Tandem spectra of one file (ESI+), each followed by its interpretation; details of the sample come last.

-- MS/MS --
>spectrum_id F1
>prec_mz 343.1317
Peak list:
315.0494 <10>
214.0900 <5> (C10H16NO2S+)
204.0182 <10>
177.1432 <4>
158.0128 <6>
130.0500 <100> (C5H8NO3+)
95.0492 <5> (C6H7O+)
91.9227 <5>
89.9016 <4>
84.0444 <42> (C4H6NO+)
70.0653 <6> (C4H8N+)
56.9651 <68>
56.0498 <7> (C3H6N+)
51.0232 <6> (C4H3+)
Assignment: Best ion formula, uncertain: C15H23N2O5S+. Class: Carboxylic acids and derivatives. (p = 0.76). Retention time: 1.7 min.

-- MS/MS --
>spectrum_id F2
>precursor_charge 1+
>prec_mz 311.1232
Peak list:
311.1248 <34> (C14H19N2O6+ (precursor))
148.0603 <5> (C5H10NO4+)
137.0786 <5>
136.0757 <100> (C8H10NO+)
119.0492 <19> (C8H7O+)
95.0493 <5> (C6H7O+)
91.0541 <31> (C7H7+)
84.0443 <5> (C4H6NO+)
72.0048 <3>
65.0387 <39> (C5H5+)
63.0231 <4>
60.9345 <3>
58.0098 <4>
Assignment: [M+H]+ of C14H18N2O6; probably tyrosylglutamic acid, NC(Cc1ccc(O)cc1)C(=O)NC(CCC(=O)O)C(=O)O or a near isomer. Class: Carboxylic acids and derivatives. (p = 0.74). Retention time: 2.1 min.
Ranked candidates for C14H18N2O6 [M+H]+: tyrosylglutamic acid, NC(Cc1ccc(O)cc1)C(=O)NC(CCC(=O)O)C(=O)O: 0.74; not listed: 0.26

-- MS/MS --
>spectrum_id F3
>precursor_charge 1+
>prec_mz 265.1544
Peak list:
166.0865 <4>
130.0497 <5> (C5H8NO3+)
103.8883 <3>
91.9234 <19>
84.0442 <4>
72.0807 <100> (C4H10N+)
56.9652 <4>
56.0498 <4> (C3H6N+)
55.0545 <19> (C4H7+)
Assignment: [M+H]+ of C14H20N2O3; probably Valylphenylalanine, CC(C)C(N)C(=O)NC(Cc1ccccc1)C(=O)O or a near isomer. Class: Carboxylic acids and derivatives. (p = 0.74). Retention time: 5.3 min.
Ranked candidates for C14H20N2O3 [M+H]+: Valylphenylalanine, CC(C)C(N)C(=O)NC(Cc1ccccc1)C(=O)O: 0.74; not listed: 0.26

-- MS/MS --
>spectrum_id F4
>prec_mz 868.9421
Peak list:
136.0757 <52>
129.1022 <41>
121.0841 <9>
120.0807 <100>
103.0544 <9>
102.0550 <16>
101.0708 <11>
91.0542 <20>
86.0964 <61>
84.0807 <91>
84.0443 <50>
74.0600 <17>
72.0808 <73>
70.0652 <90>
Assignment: By mass alone: 136.0757 C8H10NO+, 129.1022 C6H13N2O+, 120.0807 C8H10N+, 103.0544 C8H7+, 102.0550 C4H8NO2+, 101.0708 C4H9N2O+, 91.0542 C7H7+, 86.0964 C5H12N+, 84.0807 C5H10N+, 84.0443 C4H6NO+, 74.0600 C3H8NO+, 72.0808 C4H10N+, 70.0652 C4H8N+. Commonly read as 136.0757 (tyrosine immonium), 120.0807 (phenylalanine immonium), 91.0542 (benzyl or tropylium), though other structures fit. Retention time: 9.2 min.

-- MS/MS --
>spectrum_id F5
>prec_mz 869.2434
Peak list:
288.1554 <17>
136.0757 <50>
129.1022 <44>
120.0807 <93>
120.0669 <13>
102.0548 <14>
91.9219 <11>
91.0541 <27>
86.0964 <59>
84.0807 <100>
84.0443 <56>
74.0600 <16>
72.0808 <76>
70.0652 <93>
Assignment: By mass alone: 136.0757 C8H10NO+, 129.1022 C6H13N2O+, 120.0807 C8H10N+, 102.0548 C4H8NO2+, 91.0541 C7H7+, 86.0964 C5H12N+, 84.0807 C5H10N+, 84.0443 C4H6NO+, 74.0600 C3H8NO+, 72.0808 C4H10N+, 70.0652 C4H8N+. Commonly read as 136.0757 (tyrosine immonium), 120.0807 (phenylalanine immonium), 91.0541 (benzyl or tropylium), though other structures fit. Retention time: 9.2 min.

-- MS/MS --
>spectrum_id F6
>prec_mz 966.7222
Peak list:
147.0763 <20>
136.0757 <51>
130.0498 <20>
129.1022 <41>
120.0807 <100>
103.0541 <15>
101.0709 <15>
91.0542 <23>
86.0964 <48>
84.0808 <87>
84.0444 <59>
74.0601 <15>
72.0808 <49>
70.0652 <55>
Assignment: By mass alone: 147.0763 C5H11N2O3+, 136.0757 C8H10NO+, 130.0498 C5H8NO3+, 129.1022 C6H13N2O+, 120.0807 C8H10N+, 103.0541 C8H7+, 101.0709 C4H9N2O+, 91.0542 C7H7+, 86.0964 C5H12N+, 84.0808 C5H10N+, 84.0444 C4H6NO+, 74.0601 C3H8NO+, 72.0808 C4H10N+, 70.0652 C4H8N+. Commonly read as 136.0757 (tyrosine immonium), 120.0807 (phenylalanine immonium), 91.0542 (benzyl or tropylium), though other structures fit. Retention time: 9.5 min.

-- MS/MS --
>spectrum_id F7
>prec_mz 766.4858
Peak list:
519.3262 <5>
518.3189 <20>
459.2490 <3>
184.0732 <100> (C5H15NO4P+)
124.9996 <35> (C2H6O4P+)
104.1069 <39> (C5H14NO+)
98.9841 <10> (H4O4P+)
86.0964 <62> (C5H12N+)
71.0729 <14>
60.0810 <18> (C3H10N+)
57.0702 <3>
56.0497 <2>
Assignment: Best ion formula, uncertain: C38H73NO12P+. (p = 0.66). Retention time: 14.7 min.
Ranked candidates: CCCCCCCCCCOC(=O)CCCC(=O)OCC(COP(=O)([O-])OCC[N+](C)(C)C)OC(=O)CCCC(=O)OCCCCCCCCCC as [M+H]+: 0.16; CCCCCCCOC(=O)CCCCCCC(=O)OCC(COP(=O)(O)OCC[N+](C)(C)C)OC(=O)CCCCCCC(=O)OCCCCCCC as [M]+: 0.09; not listed: 0.75

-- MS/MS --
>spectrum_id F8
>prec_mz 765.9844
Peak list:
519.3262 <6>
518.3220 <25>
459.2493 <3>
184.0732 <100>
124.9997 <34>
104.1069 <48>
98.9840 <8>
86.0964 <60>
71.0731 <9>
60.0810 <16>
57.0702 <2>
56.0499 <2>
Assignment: By mass alone: 104.1069 C5H14NO+, 86.0964 C5H12N+, 60.0810 C3H10N+. Commonly read as 104.1069 (choline), though other structures fit. Retention time: 14.7 min.

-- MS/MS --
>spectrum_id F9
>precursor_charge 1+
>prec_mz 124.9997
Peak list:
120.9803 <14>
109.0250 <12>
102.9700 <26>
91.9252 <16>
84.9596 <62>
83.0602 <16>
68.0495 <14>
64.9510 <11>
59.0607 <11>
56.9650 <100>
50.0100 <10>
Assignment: Best ion formula, uncertain: C2H6O4P+. Possibly formed in the source. Retention time: 14.7 min.

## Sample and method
Organism or sample type: Homo sapiens
MS platform: Q Exactive
Clinical group: first episode psychosis
Material: plasma
Study: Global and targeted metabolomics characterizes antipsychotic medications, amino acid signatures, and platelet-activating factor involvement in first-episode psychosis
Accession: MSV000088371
